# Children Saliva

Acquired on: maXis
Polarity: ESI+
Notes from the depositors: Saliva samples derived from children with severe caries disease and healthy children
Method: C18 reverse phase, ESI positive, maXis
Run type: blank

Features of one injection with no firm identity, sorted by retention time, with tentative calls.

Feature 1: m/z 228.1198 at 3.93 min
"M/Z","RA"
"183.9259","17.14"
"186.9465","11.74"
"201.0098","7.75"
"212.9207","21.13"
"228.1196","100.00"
Best ion formula, uncertain: C9H19NNaO4+. Another ion of the same compound would help confirm this.

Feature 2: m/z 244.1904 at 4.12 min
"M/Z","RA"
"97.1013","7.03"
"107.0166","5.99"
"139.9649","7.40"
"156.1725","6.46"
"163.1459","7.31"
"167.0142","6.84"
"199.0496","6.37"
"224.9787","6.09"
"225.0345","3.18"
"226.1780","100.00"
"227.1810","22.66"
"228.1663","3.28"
Ion formula C13H26NO3+; adduct and structure open. A better scan would help confirm this.

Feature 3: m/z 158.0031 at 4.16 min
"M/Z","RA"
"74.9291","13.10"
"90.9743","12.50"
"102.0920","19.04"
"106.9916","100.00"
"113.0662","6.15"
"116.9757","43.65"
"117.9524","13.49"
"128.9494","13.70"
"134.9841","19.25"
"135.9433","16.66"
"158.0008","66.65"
Likely inorganic or metal-containing ion. A better scan would help confirm this.

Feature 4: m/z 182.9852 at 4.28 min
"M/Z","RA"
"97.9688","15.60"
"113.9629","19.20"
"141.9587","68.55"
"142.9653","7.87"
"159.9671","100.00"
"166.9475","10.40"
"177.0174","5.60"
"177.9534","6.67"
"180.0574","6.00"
Likely inorganic or metal-containing ion.

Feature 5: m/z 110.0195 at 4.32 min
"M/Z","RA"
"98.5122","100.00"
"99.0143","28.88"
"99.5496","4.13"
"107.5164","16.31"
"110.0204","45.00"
Probably not a sample metabolite as such: magnesium adduct ion, MgC2H7O2Na+. A better scan would help confirm this.

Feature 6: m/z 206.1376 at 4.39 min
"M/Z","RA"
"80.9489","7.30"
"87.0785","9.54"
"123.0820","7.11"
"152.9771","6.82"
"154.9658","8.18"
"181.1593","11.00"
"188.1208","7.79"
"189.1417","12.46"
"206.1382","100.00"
Best ion formula, uncertain: C9H20NO4+. A better scan would help confirm this.

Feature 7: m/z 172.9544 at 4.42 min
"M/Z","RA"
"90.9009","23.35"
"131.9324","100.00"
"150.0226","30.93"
Likely inorganic or metal-containing ion. A better scan would help confirm this.

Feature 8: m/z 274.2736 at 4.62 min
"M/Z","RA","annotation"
"106.0861","10.06","C4H12NO2+"
"196.1387","3.76",""
"226.9935","1.31",""
"253.0097","3.27",""
"256.2635","4.72","C16H34NO+ loss of H2O"
"272.2637","2.27",""
"274.2740","100.00","C16H36NO2+ (precursor)"
Ion formula C16H36NO2+; adduct and structure open.
Chance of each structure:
- Palmitic acid, CCCCCCCCCCCCCCCC(=O)O as [M+NH4]+ (30%)
- Lauryldiethanolamine, CCCCCCCCCCCCN(CCO)CCO as [M+H]+ (9%)
- none of these (61%)

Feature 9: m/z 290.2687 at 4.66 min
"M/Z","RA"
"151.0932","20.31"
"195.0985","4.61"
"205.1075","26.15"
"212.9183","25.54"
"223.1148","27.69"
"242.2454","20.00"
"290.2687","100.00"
Best ion formula, uncertain: C16H36NO3+. A better scan would help confirm this. Some main peaks are unassigned, so the spectrum may be mixed.

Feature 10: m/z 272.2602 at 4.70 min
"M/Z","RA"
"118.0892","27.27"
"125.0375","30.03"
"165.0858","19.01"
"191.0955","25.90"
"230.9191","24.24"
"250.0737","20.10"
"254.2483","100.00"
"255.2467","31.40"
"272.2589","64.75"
Best ion formula, uncertain: C16H34NO2+. A better scan would help confirm this.

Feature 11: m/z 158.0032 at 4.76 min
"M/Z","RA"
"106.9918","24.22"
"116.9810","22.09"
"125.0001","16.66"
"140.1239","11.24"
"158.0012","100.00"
Likely inorganic or metal-containing ion. A better scan would help confirm this.

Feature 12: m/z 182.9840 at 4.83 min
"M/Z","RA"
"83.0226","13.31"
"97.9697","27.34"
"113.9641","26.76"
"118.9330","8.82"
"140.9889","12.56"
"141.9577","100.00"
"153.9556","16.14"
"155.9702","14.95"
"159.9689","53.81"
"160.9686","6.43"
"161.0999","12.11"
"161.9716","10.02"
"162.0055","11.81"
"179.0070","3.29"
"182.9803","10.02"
Likely inorganic or metal-containing ion.

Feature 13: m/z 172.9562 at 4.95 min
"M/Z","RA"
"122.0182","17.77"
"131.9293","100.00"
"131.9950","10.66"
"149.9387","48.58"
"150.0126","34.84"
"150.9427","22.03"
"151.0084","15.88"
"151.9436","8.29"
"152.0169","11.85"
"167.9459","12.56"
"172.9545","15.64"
Likely inorganic or metal-containing ion.

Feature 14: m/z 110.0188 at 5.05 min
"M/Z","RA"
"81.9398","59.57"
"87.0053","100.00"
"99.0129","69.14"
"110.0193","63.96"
Probably not a sample metabolite as such: magnesium adduct ion, MgC2H7O2Na+. A better scan would help confirm this.

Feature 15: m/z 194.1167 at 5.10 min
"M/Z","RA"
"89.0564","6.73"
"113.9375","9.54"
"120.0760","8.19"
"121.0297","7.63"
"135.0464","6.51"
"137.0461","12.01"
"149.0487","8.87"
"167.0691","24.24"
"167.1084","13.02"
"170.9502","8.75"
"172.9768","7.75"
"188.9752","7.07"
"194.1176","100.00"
Best ion formula, uncertain: C11H16NO2+. A better scan would help confirm this.

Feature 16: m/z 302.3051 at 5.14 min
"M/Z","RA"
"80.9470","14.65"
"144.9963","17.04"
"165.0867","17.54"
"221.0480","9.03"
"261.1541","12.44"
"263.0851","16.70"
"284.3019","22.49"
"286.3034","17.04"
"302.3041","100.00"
Best ion formula, uncertain: C18H40NO2+. Some main peaks are unassigned, so the spectrum may be mixed.

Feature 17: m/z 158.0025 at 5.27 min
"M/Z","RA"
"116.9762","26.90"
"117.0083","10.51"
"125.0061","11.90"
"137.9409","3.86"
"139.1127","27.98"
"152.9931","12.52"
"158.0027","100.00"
Likely inorganic or metal-containing ion. A better scan would help confirm this.

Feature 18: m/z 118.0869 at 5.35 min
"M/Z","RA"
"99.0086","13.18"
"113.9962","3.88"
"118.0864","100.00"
Best ion formula, uncertain: C5H12NO2+. A better scan would help confirm this.

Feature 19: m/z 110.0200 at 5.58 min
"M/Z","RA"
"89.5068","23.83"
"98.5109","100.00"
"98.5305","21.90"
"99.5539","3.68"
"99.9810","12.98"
Probably not a sample metabolite as such: magnesium adduct ion, MgC2H7O2Na+. A better scan would help confirm this.
